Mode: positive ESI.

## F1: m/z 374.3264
peak 74.9521 6; peak 108.0858 6;
peak 123.0798 7 <C8H11O+>; peak 137.0958 6 <C9H13O+>;
peak 147.1195 7; peak 162.0884 6;
peak 165.0965 7; peak 167.0688 6;
peak 189.1093 6; peak 204.1069 6;
peak 232.1421 6; peak 241.1297 6;
peak 249.0639 7; peak 254.2461 9;
peak 255.2319 100 <C16H31O2+>; peak 256.2378 18;
peak 263.0787 6; peak 268.2605 20;
peak 269.2690 24; peak 270.2731 8;
peak 297.2417 12 <C18H33O3+>; peak 306.2206 6
Tentative composition C21H44NO4+. Confidence 0.73. Retention time: 5.8 min.
Candidates for C21H44NO4 [M]+, with the chance of each: bis(2-hydroxyethyl)-methyl-(2-tetradecanoyloxyethyl)azanium, CCCCCCCCCCCCCC(=O)OCC[N+](C)(CCO)CCO: 0.54 | not listed: 0.46

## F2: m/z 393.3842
peak 81.0685 8; peak 95.0843 16;
peak 109.0985 7; peak 121.1013 6 <C9H13+>;
peak 133.1022 6 <C10H13+>; peak 135.0862 9;
peak 149.0232 6; peak 161.1339 10;
peak 175.1516 6; peak 179.0857 6;
peak 190.9568 11; peak 199.1443 6;
peak 208.9653 11; peak 227.0576 9;
peak 277.1435 7; peak 299.2389 6;
peak 307.9269 7; peak 318.2723 8;
peak 320.2969 100 <C21H38NO+>; peak 321.2993 26;
peak 322.3045 10; peak 333.1586 5
A weak lead: FA 22:2 amide of 1,3-diaminopropane, C25H48N2O, [M+H]+. Confidence 0.51. Retention time: 5.9 min.

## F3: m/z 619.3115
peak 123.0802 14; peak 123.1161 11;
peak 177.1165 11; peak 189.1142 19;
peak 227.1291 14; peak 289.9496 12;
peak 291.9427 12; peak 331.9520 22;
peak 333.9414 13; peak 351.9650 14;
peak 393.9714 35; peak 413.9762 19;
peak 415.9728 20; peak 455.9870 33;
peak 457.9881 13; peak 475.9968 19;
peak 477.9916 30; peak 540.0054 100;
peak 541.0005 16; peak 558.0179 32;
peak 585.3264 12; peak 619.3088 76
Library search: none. Formula: undetermined. Mass differences fit H2S to 585.3264. Fragments with one fitting formula: 123.1161 C9H15+. Retention time: 5.9 min.

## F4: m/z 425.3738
peak 97.1008 3; peak 105.0343 4 <C7H5O+>;
peak 309.2788 28 <C20H37O2+>; peak 322.3108 100 <C21H40NO+>;
peak 323.3147 19; peak 324.3204 5
[M+H]+ of C25H48N2O3; a weak lead is CCCCCCCCC=CCCCCCCCC(=O)NCCC[N+](C)(C)CC(=O)[O-] or something close to it. Confidence 0.66. Retention time: 6.3 min.
Candidates for C25H48N2O3 [M+H]+, with the chance of each: CCCCCCCCC=CCCCCCCCC(=O)NCCC[N+](C)(C)CC(=O)[O-]: 0.66 | not listed: 0.34

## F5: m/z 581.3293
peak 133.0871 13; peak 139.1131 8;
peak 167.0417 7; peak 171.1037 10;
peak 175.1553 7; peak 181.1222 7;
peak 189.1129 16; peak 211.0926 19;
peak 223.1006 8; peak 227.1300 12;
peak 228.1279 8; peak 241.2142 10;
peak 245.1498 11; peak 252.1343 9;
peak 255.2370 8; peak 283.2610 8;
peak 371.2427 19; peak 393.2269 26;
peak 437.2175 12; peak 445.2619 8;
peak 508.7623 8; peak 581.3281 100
Tentative composition C29H50NaO10+. This scan alone may not settle the call. Retention time: 6.3 min.

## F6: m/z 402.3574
peak 105.0345 14 <C7H5O+>; peak 282.2779 3;
peak 283.0989 3; peak 283.2632 100;
peak 284.2653 11; peak 296.2940 11 <C19H38NO+>;
peak 297.2974 13; peak 298.3006 4;
peak 402.3550 4 <C23H48NO4+ (precursor)>
[M]+ of C23H48NO4; a weak lead is 2-hexadecanoyloxyethyl-bis(2-hydroxyethyl)-methylazanium, CCCCCCCCCCCCCCCC(=O)OCC[N+](C)(CCO)CCO or something close to it. Confidence 0.66. Retention time: 6.3 min.
Candidates, with the chance of each: 2-hexadecanoyloxyethyl-bis(2-hydroxyethyl)-methylazanium, CCCCCCCCCCCCCCCC(=O)OCC[N+](C)(CCO)CCO as [M]+: 0.66 | 2-[2-[2-(methylamino)ethoxy]ethoxy]ethyl hexadecanoate, CCCCCCCCCCCCCCCC(=O)OCCOCCOCCNC as [M+H]+: 0.03 | not listed: 0.31

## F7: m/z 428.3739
peak 308.2976 3; peak 309.2789 100 <C20H37O2+>;
peak 310.2833 18; peak 322.3090 13 <C21H40NO+>;
peak 323.3141 18; peak 324.3165 5;
peak 428.3722 5 <C25H50NO4+ (precursor)>
The ion is C25H50NO4+. This scan alone may not settle the call. Confidence 0.91. Retention time: 6.5 min.

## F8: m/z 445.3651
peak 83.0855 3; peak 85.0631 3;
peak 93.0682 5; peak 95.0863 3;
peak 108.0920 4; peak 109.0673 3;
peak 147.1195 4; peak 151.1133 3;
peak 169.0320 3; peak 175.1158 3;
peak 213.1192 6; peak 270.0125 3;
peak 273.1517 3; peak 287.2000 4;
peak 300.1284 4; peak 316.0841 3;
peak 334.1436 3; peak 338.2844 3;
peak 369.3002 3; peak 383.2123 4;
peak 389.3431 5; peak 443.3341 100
Tentative composition C29H49O3+. This scan alone may not settle the call. Some main peaks are unassigned, so the spectrum may be mixed. Retention time: 6.5 min.

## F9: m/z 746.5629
peak 89.0594 40 <C4H9O2+>; peak 95.0843 10;
peak 117.0928 13; peak 125.0979 14;
peak 131.0741 10; peak 133.0864 79 <C6H13O3+>;
peak 146.0975 13; peak 168.1102 13;
peak 175.0978 13; peak 177.1123 48 <C8H17O4+>;
peak 178.1203 11; peak 189.1119 21 <C9H17O4+>;
peak 227.1272 19 <C12H19O4+>; peak 265.1627 11;
peak 283.1693 19 <C19H23O2+>; peak 283.2629 100;
peak 284.2642 19; peak 377.2181 11 <C18H33O8+>;
peak 483.3648 10; peak 597.3401 10;
peak 683.3843 12; peak 746.5626 29 <C37H80NO13+ (precursor)>
[M+NH4]+ of C37H76O13; a weak lead is CCCCCCCCCCCCCOCCOCCOCCOCCOCCOCCOCCOCCOCCOCCOCCOCCO or something close to it. Confidence 0.51. Retention time: 6.5 min.
Candidates for C37H76O13 [M+NH4]+, with the chance of each: CCCCCCCCCCCCCOCCOCCOCCOCCOCCOCCOCCOCCOCCOCCOCCOCCO: 0.36 | CC(C)CCCCCCCCCCOCCOCCOCCOCCOCCOCCOCCOCCOCCOCCOCCOCCO: 0.07 | CCCCCCC(CCCCC)COCCOCCOCCOCCOCCOCCOCCOCCOCCOCCOCCOCCO: 0.04 | not listed: 0.53

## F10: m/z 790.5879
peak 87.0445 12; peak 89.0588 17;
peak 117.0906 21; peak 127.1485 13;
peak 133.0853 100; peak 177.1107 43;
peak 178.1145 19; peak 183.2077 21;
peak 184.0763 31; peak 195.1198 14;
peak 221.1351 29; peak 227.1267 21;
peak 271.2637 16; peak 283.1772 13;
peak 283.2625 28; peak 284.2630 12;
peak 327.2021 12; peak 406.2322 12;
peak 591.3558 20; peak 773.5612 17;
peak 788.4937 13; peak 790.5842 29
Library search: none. Formula: undetermined. Mass differences fit NH3 to 773.5612. Fragments with one fitting formula: 127.1485 C9H19+, 89.0588 C4H9O2+, 87.0445 C4H7O2+. Often a marker: 89.0588 (polyethylene glycol unit); isomers are possible. Retention time: 6.5 min.

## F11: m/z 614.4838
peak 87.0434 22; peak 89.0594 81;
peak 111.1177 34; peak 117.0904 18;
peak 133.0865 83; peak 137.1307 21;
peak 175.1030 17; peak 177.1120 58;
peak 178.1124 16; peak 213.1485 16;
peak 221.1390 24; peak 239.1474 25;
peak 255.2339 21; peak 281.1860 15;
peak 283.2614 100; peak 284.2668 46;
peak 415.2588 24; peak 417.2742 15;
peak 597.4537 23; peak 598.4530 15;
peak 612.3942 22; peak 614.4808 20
Likely formula C31H64O10 ([M+NH4]+, ion C31H68NO10+). Retention time: 6.5 min.

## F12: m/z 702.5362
peak 87.0437 4; peak 89.0599 10 <C4H9O2+>;
peak 102.0681 5; peak 117.0911 3;
peak 133.0862 25 <C6H13O3+>; peak 146.0939 3;
peak 166.0906 4; peak 177.1129 18 <C8H17O4+>;
peak 188.1033 4; peak 210.1166 4;
peak 221.1387 6 <C10H21O5+>; peak 283.1747 4 <C12H27O7+>;
peak 283.2636 100; peak 284.2669 25;
peak 702.5353 4 <C35H76NO12+ (precursor)>
[M+NH4]+ of C35H72O12; a weak lead is CCCCCCCCCCCCCOCCOCCOCCOCCOCCOCCOCCOCCOCCOCCOCCO or something close to it. Likely class: Organooxygen compounds. Confidence 0.50. Retention time: 6.6 min.
Candidates for C35H72O12 [M+NH4]+, with the chance of each: CCCCCCCCCCCCCOCCOCCOCCOCCOCCOCCOCCOCCOCCOCCOCCO: 0.39 | CC(C)CCCCCCCCCCOCCOCCOCCOCCOCCOCCOCCOCCOCCOCCOCCO: 0.07 | not listed: 0.54

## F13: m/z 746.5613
peak 87.0420 16; peak 89.0599 35 <C4H9O2+>;
peak 117.0887 10; peak 131.0716 11;
peak 133.0869 100 <C6H13O3+>; peak 134.0893 12;
peak 159.1015 10 <C8H15O3+>; peak 166.0908 11;
peak 177.1128 63 <C8H17O4+>; peak 183.2110 23 <C13H27+>;
peak 190.1184 13; peak 221.1376 19 <C10H21O5+>;
peak 227.1280 32 <C12H19O4+>; peak 283.2642 95;
peak 284.2668 24; peak 309.1926 12 <C14H29O7+>;
peak 353.2192 10; peak 415.2321 14;
peak 483.3652 11; peak 729.5323 17 <C37H77O13+>;
peak 730.5363 23; peak 746.5576 50 <C37H80NO13+ (precursor)>
[M+NH4]+ of C37H76O13; a weak lead is CCCCCCCCCCCCCOCCOCCOCCOCCOCCOCCOCCOCCOCCOCCOCCOCCO or something close to it. Confidence 0.51. Retention time: 6.6 min.
Candidates for C37H76O13 [M+NH4]+, with the chance of each: CCCCCCCCCCCCCOCCOCCOCCOCCOCCOCCOCCOCCOCCOCCOCCOCCO: 0.36 | CC(C)CCCCCCCCCCOCCOCCOCCOCCOCCOCCOCCOCCOCCOCCOCCOCCO: 0.07 | CCCCCCC(CCCCC)COCCOCCOCCOCCOCCOCCOCCOCCOCCOCCOCCOCCO: 0.04 | not listed: 0.53

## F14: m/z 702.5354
peak 87.0441 7 <C4H7O2+>; peak 89.0592 19 <C4H9O2+>;
peak 102.0690 8; peak 117.0901 10 <C6H13O2+>;
peak 125.0989 7; peak 131.0718 9;
peak 133.0867 48 <C6H13O3+>; peak 177.1124 41 <C8H17O4+>;
peak 183.2094 10; peak 188.1006 13;
peak 221.1393 8 <C10H21O5+>; peak 227.1304 7;
peak 271.2602 7; peak 277.1808 7 <C17H25O3+>;
peak 283.1748 8 <C12H27O7+>; peak 283.2630 100;
peak 284.1848 7 <C15H26NO4+>; peak 284.2281 6;
peak 284.2671 26; peak 377.2143 7;
peak 685.5070 8 <C35H73O12+>; peak 702.5366 12 <C35H76NO12+ (precursor)>
[M+NH4]+ of C35H72O12; a weak lead is CCCCCCCCCCCCCOCCOCCOCCOCCOCCOCCOCCOCCOCCOCCOCCO or something close to it. Confidence 0.50. Retention time: 6.7 min.
Candidates for C35H72O12 [M+NH4]+, with the chance of each: CCCCCCCCCCCCCOCCOCCOCCOCCOCCOCCOCCOCCOCCOCCOCCO: 0.39 | CC(C)CCCCCCCCCCOCCOCCOCCOCCOCCOCCOCCOCCOCCOCCOCCO: 0.07 | not listed: 0.54

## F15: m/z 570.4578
peak 89.0583 30; peak 117.0893 17;
peak 133.0863 35 <C6H13O3+>; peak 147.1145 8;
peak 177.1119 33 <C8H17O4+>; peak 179.1060 9 <C11H15O2+>;
peak 195.1179 8 <C15H15+>; peak 199.0964 9 <C10H15O4+>;
peak 221.1405 20 <C13H19NO2+•>; peak 262.1190 9;
peak 265.1645 14 <C12H25O6+>; peak 283.2625 100;
peak 284.2661 23; peak 285.2632 7;
peak 313.2694 8; peak 327.2007 10 <C14H31O8+>;
peak 333.1925 12; peak 353.2657 8;
peak 371.2273 26 <C16H35O9+>; peak 377.2150 16;
peak 438.2187 9; peak 553.4288 9 <C29H61O9+>
Tentative composition C29H64NO9+. Confidence 0.59. Retention time: 6.7 min.

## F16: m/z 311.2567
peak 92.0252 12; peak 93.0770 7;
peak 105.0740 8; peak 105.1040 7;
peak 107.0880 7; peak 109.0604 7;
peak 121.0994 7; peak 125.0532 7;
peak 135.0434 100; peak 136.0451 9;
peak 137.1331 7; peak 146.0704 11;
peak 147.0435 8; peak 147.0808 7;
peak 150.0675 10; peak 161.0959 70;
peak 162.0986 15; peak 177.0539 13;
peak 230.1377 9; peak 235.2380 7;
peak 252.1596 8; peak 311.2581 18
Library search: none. Formula: undetermined. Fragments with one fitting formula: 137.1331 C10H17+. Retention time: 6.8 min.

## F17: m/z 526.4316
peak 89.0590 88; peak 90.0623 16;
peak 105.0698 11 <C8H9+>; peak 117.0899 10;
peak 133.0857 100; peak 137.0585 9;
peak 141.1651 17; peak 149.1303 15;
peak 157.0872 10; peak 161.1314 11;
peak 175.0947 10; peak 177.1122 44;
peak 177.1588 12; peak 183.2091 16;
peak 195.1214 11; peak 221.1373 11;
peak 283.1745 19 <C12H27O7+>; peak 283.2616 22;
peak 327.1992 33; peak 509.4030 21 <C27H57O8+>;
peak 510.4029 15 <C26H56NO8+>; peak 524.6080 12
Tentative composition C27H60NO8+. Confidence 0.68. Retention time: 6.8 min.

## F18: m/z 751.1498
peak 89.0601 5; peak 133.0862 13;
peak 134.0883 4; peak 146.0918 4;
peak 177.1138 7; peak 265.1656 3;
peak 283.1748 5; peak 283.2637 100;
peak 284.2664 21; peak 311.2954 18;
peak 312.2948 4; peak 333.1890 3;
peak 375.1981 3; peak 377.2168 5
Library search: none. Formula: undetermined. Fragments with one fitting formula: 133.0862 C6H13O3+, 89.0601 C4H9O2+. Retention time: 7.0 min.

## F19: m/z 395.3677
peak 91.0531 32; peak 105.0711 60;
peak 107.0850 26 <C8H11+>; peak 109.1011 30 <C8H13+>;
peak 117.0702 37 <C9H9+>; peak 119.0867 34;
peak 121.1001 36; peak 123.1158 39;
peak 131.0865 54 <C10H11+>; peak 133.1002 48 <C10H13+>;
peak 135.1168 34 <C10H15+>; peak 145.1008 92 <C11H13+>;
peak 147.1176 62 <C11H15+>; peak 157.1019 29 <C12H13+>;
peak 159.1172 100 <C12H15+>; peak 160.1187 28;
peak 173.1335 42 <C13H17+>; peak 185.1339 26;
peak 187.1463 28; peak 199.1481 33 <C15H19+>;
peak 213.1645 39 <C16H21+>; peak 395.3669 77 <C29H47+ (precursor)>
Tentative composition C29H47+. Likely class: Steroids and steroid derivatives. Confidence 0.88. Retention time: 7.1 min.
Candidates, with the chance of each: Ikshusterol, CCC(CCC(C)C1CCC2C3C(O)C=C4CC(O)CCC4(C)C3CCC12C)C(C)C as [M+H-2H2O]+: 0.19 | Stigmast-4-ene-3,6-diol, CCC(CCC(C)C1CCC2C3CC(O)C4=CC(O)CCC4(C)C3CCC12C)C(C)C as [M+H-2H2O]+: 0.04 | CCC(CCC(C)C1CCC2C3C=CC4=CC=CCC4(C)C3CCC12C)C(C)C as [M+H]+: 0.04 | not listed: 0.73

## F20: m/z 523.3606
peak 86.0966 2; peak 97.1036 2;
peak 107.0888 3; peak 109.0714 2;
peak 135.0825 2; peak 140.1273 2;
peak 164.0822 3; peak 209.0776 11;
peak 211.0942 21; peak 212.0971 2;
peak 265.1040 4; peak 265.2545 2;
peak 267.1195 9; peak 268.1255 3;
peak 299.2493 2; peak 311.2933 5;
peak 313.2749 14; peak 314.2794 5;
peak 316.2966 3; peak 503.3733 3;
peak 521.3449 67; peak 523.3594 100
The ion is C28H52NaO7+. Retention time: 7.7 min.

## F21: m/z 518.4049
peak 97.1004 41 <C7H13+>; peak 107.0848 14 <C8H11+>;
peak 125.0955 46 <C8H13O+>; peak 153.0952 11;
peak 171.1033 13 <C12H13N+•>; peak 189.1126 47 <C9H17O4+>;
peak 190.1158 14; peak 199.1191 10;
peak 225.1114 12 <C12H17O4+>; peak 227.1284 100 <C12H19O4+>;
peak 228.1339 29; peak 239.2412 16;
peak 245.1382 74 <C12H21O5+>; peak 246.1390 16;
peak 257.2448 11; peak 313.2739 59 <C19H37O3+>;
peak 314.2757 33; peak 483.3677 34 <C28H51O6+>;
peak 484.3688 37; peak 497.3747 10;
peak 498.3773 13; peak 515.3594 15
Tentative composition C28H56NO7+. Retention time: 7.7 min.

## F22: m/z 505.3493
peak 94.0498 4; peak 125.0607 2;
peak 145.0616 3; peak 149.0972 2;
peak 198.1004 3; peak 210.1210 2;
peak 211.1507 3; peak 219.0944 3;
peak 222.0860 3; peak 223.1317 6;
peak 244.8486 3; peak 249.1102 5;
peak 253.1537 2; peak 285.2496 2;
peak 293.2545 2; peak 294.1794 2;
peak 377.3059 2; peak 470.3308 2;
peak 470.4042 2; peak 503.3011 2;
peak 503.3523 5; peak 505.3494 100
Tentative composition C30H49O6+. This scan alone may not settle the call. Retention time: 8.0 min.

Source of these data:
Organism or sample type: Homo sapiens
MS platform: maXis
Study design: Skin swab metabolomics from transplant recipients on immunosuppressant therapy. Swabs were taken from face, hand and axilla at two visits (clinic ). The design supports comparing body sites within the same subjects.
Clinical group: transplant recipients, chronic illness
Side: Left
Material: hand skin swab
Extract: methanol 100%
Method: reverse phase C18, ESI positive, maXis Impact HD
Time: lab visit
Treatment: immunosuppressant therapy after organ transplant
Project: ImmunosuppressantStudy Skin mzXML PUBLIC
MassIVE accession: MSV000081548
